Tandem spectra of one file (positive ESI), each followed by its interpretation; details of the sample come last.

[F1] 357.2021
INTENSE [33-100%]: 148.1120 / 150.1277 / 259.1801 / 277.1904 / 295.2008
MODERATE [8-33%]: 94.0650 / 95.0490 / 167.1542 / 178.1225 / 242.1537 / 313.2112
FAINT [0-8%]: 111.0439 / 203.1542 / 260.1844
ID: Tentative composition C17H29N2O6+. Observed at 179 s.
Peaks:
  313.2112: C16H29N2O4+ (CO2 lost)
  295.2008: C16H27N2O3+ (CH2O3 lost)
  277.1904: C16H25N2O2+ (CH4O4 lost)
  259.1801: C16H23N2O+ (CH6O5 lost)
  242.1537: C16H20NO+
  203.1542: C13H19N2+
  178.1225: C11H16NO+
  167.1542: C10H19N2+
  150.1277: C10H16N+
  148.1120: C10H14N+
  111.0439: C6H7O2+
  95.0490: C6H7O+
  94.0650: C6H8N+

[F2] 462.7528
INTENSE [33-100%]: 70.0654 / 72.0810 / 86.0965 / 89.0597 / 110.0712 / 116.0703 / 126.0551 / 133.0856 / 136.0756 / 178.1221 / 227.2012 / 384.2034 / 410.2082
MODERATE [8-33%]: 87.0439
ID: Low-mass fragments fit 136.0756 C8H10NO+, 126.0551 C6H8NO2+, 116.0703 C5H10NO2+, 110.0712 C5H8N3+, 89.0597 C4H9O2+, 87.0439 C4H7O2+, 86.0965 C5H12N+, 72.0810 C4H10N+, 70.0654 C4H8N+. Observed at 184 s.

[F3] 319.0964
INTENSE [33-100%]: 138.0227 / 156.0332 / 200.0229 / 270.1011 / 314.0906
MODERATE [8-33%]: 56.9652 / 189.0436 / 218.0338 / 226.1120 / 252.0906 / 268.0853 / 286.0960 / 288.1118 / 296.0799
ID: Likely calcium adduct ion: CaC14H19N2O4+. Observed at 249 s.

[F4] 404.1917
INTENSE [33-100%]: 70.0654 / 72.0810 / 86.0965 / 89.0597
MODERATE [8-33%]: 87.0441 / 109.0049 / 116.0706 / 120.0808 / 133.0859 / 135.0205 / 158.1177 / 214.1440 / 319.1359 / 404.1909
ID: Low-mass fragments fit 158.1177 C8H16NO2+, 120.0808 C8H10N+, 116.0706 C5H10NO2+, 89.0597 C4H9O2+, 87.0441 C4H7O2+, 86.0965 C5H12N+, 72.0810 C4H10N+, 70.0654 C4H8N+. Observed at 170 s.

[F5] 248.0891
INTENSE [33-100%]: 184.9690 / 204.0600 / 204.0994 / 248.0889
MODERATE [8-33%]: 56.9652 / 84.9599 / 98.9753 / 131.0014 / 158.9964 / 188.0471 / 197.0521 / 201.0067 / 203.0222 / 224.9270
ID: Tentative composition C11H15NNaO4+. Another ion of the same compound would help confirm this. Some main peaks are unassigned, so the spectrum may be mixed. Observed at 210 s.

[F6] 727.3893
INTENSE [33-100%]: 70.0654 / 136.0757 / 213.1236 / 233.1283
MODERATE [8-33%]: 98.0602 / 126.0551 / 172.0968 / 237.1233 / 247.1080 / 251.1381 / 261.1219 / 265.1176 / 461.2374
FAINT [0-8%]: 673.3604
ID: Low-mass fragments fit 172.0968 C8H14NO3+, 136.0757 C8H10NO+, 126.0551 C6H8NO2+, 98.0602 C5H8NO+, 70.0654 C4H8N+. Observed at 151 s.

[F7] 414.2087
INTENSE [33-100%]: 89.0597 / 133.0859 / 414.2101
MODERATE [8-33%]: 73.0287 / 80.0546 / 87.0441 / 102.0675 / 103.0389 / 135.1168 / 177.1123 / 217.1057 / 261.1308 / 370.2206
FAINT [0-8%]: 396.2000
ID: Low-mass fragments fit 135.1168 C10H15+, 103.0389 C4H7O3+, 89.0597 C4H9O2+, 87.0441 C4H7O2+, 73.0287 C3H5O2+. Ranked ion formulas (unconfirmed): C18H33NNaO8+, score 0.13. Observed at 224 s.

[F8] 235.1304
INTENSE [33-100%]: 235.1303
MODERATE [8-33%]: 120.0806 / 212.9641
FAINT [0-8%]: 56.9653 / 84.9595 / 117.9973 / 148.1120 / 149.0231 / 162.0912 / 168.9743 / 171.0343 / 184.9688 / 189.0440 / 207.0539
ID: No confident match or formula. Observed at 224 s.

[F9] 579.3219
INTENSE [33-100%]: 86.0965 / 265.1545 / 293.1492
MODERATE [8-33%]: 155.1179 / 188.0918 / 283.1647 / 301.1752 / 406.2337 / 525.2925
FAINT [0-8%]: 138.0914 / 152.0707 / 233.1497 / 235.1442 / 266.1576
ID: Low-mass fragments fit 155.1179 C8H15N2O+, 152.0707 C8H10NO2+, 138.0914 C8H12NO+, 86.0965 C5H12N+. Observed at 154 s.

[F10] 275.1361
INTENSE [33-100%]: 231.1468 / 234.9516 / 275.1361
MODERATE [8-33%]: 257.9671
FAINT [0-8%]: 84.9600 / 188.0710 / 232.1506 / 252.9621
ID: C13H20N2NaO3+; most likely C13H20N2O3 as [M+Na]+. No structure assigned. Observed at 214 s.
Peaks:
  275.1361: C13H20N2NaO3+ (precursor)
  231.1468: C12H20N2NaO+ (CO2 lost)

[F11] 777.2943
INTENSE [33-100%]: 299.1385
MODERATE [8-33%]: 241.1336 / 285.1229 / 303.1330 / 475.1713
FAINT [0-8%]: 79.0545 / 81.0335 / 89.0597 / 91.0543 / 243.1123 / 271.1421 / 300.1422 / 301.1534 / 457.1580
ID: C39H45N4O13+; most likely C39H44N4O13 as [M+H]+. No structure assigned. Observed at 246 s.
Peaks:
  475.1713: C23H27N2O9+
  303.1330: C16H19N2O4+
  299.1385: C17H19N2O3+
  285.1229: C16H17N2O3+
  243.1123: C14H15N2O2+
  241.1336: C15H17N2O+
  81.0335: C5H5O+
  79.0545: C6H7+

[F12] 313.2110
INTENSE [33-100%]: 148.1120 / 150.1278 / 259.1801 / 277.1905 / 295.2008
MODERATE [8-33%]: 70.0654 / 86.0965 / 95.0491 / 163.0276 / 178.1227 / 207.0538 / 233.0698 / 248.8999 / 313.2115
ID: Tentative composition C16H29N2O4+. This scan alone may not settle the call. Observed at 174 s.
Peaks:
  313.2115: C16H29N2O4+ (precursor)
  295.2008: C16H27N2O3+ (H2O lost)
  277.1905: C16H25N2O2+ (2 H2O lost)
  259.1801: C16H23N2O+ (3 H2O lost)
  178.1227: C11H16NO+
  150.1278: C10H16N+
  148.1120: C10H14N+
  95.0491: C6H7O+
  86.0965: C5H12N+
  70.0654: C4H8N+

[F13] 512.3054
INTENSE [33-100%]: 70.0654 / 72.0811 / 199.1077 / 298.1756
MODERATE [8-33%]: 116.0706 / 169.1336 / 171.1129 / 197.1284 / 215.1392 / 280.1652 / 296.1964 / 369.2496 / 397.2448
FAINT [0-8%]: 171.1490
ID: Low-mass fragments fit 171.1490 C9H19N2O+, 171.1129 C8H15N2O2+, 169.1336 C9H17N2O+, 116.0706 C5H10NO2+, 72.0811 C4H10N+, 70.0654 C4H8N+. Observed at 154 s.

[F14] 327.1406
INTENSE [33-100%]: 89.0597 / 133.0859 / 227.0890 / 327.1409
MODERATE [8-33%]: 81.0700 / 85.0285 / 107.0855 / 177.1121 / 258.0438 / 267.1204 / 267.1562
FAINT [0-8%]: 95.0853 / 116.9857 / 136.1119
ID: C14H24NaO7+; most likely C14H24O7 as [M+Na]+. No structure assigned. This scan alone may not settle the call. Observed at 223 s.
Peaks:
  327.1409: C14H24NaO7+ (precursor)
  267.1204: C12H20NaO5+ (C2H4O2 lost)
  227.0890: C9H16NaO5+
  177.1121: C8H17O4+
  107.0855: C8H11+
  95.0853: C7H11+
  89.0597: C4H9O2+
  85.0285: C4H5O2+
  81.0700: C6H9+

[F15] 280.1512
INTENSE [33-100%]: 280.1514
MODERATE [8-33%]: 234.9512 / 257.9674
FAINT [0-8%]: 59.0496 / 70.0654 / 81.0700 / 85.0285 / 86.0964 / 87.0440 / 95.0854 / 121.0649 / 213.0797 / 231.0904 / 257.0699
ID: Tentative composition C13H23NNaO4+. Another ion of the same compound would help confirm this. Observed at 202 s.

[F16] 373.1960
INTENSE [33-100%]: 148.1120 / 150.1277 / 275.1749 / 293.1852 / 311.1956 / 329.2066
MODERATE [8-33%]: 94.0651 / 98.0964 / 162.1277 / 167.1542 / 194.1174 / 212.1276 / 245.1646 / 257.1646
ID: Precursor loses CO2 to 329.2066. Ranked ion formulas (unconfirmed): C17H29N2O7+, score 0.52. Assuming C17H29N2O7+: peaks explained: 329.2066 C16H29N2O5+, 311.1956 C16H27N2O4+, 293.1852 C16H25N2O3+, 275.1749 C16H23N2O2+, 257.1646 C16H21N2O+, 245.1646 C15H21N2O+, 212.1276 C11H18NO3+, 194.1174 C11H16NO2+, 167.1542 C10H19N2+, 162.1277 C11H16N+, 150.1277 C10H16N+, 148.1120 C10H14N+, 98.0964 C6H12N+, 94.0651 C6H8N+. Observed at 161 s.

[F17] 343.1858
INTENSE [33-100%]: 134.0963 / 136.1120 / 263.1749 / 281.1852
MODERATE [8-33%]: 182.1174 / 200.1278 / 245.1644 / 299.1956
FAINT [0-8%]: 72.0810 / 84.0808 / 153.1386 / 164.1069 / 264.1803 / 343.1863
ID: Precursor loses CO2 to 299.1956. Ranked ion formulas (unconfirmed): C16H27N2O6+, score 0.65. Top candidate: [M+H]+ of C16H26N2O6. Assuming C16H27N2O6+: peaks explained: 299.1956 C15H27N2O4+, 281.1852 C15H25N2O3+, 263.1749 C15H23N2O2+, 245.1644 C15H21N2O+, 200.1278 C10H18NO3+, 182.1174 C10H16NO2+, 164.1069 C10H14NO+, 153.1386 C9H17N2+, 136.1120 C9H14N+, 134.0963 C9H12N+, 84.0808 C5H10N+, 72.0810 C4H10N+. Observed at 161 s.

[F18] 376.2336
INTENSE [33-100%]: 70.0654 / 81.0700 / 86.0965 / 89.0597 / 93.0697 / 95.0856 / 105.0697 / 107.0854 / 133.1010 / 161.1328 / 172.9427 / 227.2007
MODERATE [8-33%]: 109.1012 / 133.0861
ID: Low-mass fragments fit 161.1328 C12H17+, 109.1012 C8H13+, 107.0854 C8H11+, 105.0697 C8H9+, 95.0856 C7H11+, 93.0697 C7H9+, 89.0597 C4H9O2+, 86.0965 C5H12N+, 81.0700 C6H9+, 70.0654 C4H8N+. Ranked ion formulas (unconfirmed): C18H34NO7+, score 0.39. Observed at 246 s.

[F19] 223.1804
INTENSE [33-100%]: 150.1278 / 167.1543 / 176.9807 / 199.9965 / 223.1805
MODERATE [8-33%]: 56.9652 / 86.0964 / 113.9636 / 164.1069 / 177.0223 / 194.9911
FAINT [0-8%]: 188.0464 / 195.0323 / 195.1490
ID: Tentative composition C13H23N2O+. The call may need more than this one scan. Observed at 230 s.

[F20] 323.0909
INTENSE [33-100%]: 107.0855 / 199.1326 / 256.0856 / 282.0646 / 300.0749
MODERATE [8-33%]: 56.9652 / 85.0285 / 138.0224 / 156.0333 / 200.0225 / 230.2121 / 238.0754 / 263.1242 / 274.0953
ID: Low-mass fragments fit 107.0855 C8H11+, 85.0285 C4H5O2+. Observed at 227 s.

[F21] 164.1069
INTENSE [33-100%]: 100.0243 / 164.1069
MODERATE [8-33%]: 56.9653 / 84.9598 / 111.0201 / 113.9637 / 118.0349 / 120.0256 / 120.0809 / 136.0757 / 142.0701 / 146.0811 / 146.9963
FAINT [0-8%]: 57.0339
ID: Tentative composition C10H14NO+. Some main peaks are unassigned, so the spectrum may be mixed. Observed at 212 s.

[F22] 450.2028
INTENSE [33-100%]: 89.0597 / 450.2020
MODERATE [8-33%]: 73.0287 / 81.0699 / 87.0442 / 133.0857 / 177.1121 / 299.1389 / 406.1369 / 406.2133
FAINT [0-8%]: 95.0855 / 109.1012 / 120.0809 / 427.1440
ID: Precursor loses CO2 to 406.2133. Low-mass fragments fit 120.0809 C8H10N+, 109.1012 C8H13+, 95.0855 C7H11+, 89.0597 C4H9O2+, 87.0442 C4H7O2+, 81.0699 C6H9+, 73.0287 C3H5O2+. Observed at 242 s.

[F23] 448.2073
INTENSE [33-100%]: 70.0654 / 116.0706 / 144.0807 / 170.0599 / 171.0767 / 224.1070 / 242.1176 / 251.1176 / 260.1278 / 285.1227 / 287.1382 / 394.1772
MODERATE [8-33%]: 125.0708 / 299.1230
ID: Tentative composition C22H30N3O7+. This scan alone may not settle the call. Observed at 168 s.
Peaks:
  394.1772: C22H24N3O4+ (3 H2O lost)
  299.1230: C13H19N2O6+
  287.1382: C16H19N2O3+
  285.1227: C16H17N2O3+
  260.1278: C15H18NO3+
  251.1176: C16H15N2O+
  242.1176: C15H16NO2+
  224.1070: C15H14NO+
  171.0767: C7H11N2O3+
  170.0599: C11H8NO+
  144.0807: C10H10N+
  125.0708: C6H9N2O+
  116.0706: C5H10NO2+
  70.0654: C4H8N+

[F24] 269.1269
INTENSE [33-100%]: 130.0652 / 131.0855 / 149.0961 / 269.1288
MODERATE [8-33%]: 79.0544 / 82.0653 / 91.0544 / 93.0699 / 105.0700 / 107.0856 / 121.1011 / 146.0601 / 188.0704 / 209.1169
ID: Low-mass fragments fit 149.0961 C10H13O+, 131.0855 C10H11+, 130.0652 C9H8N+, 121.1011 C9H13+, 107.0856 C8H11+, 105.0700 C8H9+, 93.0699 C7H9+, 91.0544 C7H7+, 82.0653 C5H8N+, 79.0544 C6H7+. Observed at 247 s.

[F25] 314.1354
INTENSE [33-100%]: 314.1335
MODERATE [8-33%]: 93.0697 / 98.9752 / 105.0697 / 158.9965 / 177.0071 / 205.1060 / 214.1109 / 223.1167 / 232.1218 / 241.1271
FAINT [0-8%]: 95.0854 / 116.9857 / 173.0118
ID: Low-mass fragments fit 105.0697 C8H9+, 95.0854 C7H11+, 93.0697 C7H9+. Observed at 235 s.

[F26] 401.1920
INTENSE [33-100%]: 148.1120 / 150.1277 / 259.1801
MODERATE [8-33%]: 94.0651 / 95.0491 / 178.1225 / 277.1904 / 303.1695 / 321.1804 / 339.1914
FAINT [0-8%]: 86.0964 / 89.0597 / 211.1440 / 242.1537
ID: Low-mass fragments fit 150.1277 C10H16N+, 148.1120 C10H14N+, 95.0491 C6H7O+, 94.0651 C6H8N+, 89.0597 C4H9O2+, 86.0964 C5H12N+. Ranked ion formulas (unconfirmed): C18H29N2O8+, score 0.30; C19H33N2O3S2+, score 0.17. Observed at 159 s.

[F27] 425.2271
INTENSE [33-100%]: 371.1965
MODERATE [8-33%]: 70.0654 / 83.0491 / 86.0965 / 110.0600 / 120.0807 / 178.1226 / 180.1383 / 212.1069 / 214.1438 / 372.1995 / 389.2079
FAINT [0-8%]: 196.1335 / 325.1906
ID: C21H33N2O7+; most likely C21H32N2O7 as [M+H]+. No structure assigned. Observed at 168 s.
Peaks:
  389.2079: C21H29N2O5+ (2 H2O lost)
  371.1965: C21H27N2O4+ (3 H2O lost)
  325.1906: C20H25N2O2+
  214.1438: C11H20NO3+
  212.1069: C14H14NO+
  196.1335: C11H18NO2+
  180.1383: C11H18NO+
  178.1226: C11H16NO+
  120.0807: C8H10N+
  110.0600: C6H8NO+
  86.0965: C5H12N+
  83.0491: C5H7O+
  70.0654: C4H8N+

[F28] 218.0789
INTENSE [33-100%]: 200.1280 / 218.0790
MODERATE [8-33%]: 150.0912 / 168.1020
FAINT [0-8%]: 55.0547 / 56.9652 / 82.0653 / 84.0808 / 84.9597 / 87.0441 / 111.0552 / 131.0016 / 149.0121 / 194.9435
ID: Composition C10H13NNaO3+; not identified further. Another ion of the same compound would help confirm this. Observed at 187 s.

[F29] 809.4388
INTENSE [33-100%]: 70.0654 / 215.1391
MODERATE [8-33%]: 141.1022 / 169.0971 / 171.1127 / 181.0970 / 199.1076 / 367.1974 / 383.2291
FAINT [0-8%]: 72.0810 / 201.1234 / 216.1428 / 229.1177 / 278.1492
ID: Low-mass fragments fit 171.1127 C8H15N2O2+, 169.0971 C8H13N2O2+, 141.1022 C7H13N2O+, 72.0810 C4H10N+, 70.0654 C4H8N+. Observed at 164 s.

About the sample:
Source: Homo sapiens
Instrument: Q Exactive
Study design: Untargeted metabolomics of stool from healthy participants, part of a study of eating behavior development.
Method: C18 RP-UHPLC, Q Exactive, positive mode
Extract: ethanol-water (9:1)
Clinical group: healthy
Material: stool
Data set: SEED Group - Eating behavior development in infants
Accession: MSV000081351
